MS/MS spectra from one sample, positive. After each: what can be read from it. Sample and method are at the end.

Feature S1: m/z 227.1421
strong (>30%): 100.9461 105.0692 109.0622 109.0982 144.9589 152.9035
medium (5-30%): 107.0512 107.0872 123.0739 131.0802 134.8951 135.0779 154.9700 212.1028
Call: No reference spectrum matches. No confident formula. Small ions: 105.0692 C8H9+. Retention 13.9 min.

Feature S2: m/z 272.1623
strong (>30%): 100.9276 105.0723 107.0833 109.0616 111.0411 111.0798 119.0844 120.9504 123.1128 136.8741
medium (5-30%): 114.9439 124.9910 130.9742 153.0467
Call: Ion formula probably C15H23NNaO2+. Much of the strong signal is not assigned to this ion. Retention 14.2 min.

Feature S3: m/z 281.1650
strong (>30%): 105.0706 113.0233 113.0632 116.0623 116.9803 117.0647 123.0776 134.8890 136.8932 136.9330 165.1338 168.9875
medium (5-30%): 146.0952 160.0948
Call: Ion formula probably C18H21N2O+. Much of the strong signal is not assigned to this ion. Retention 14.4 min.

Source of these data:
Listed for the study as a whole: rat, mouse
Mass spectrometer: 6530 QTOF/MS
Preparation in this study: Plasma samples from orally dosed animals analysed by LC-MS/MS on an Agilent 6530 QTOF.
Sample: material: plasma
Project: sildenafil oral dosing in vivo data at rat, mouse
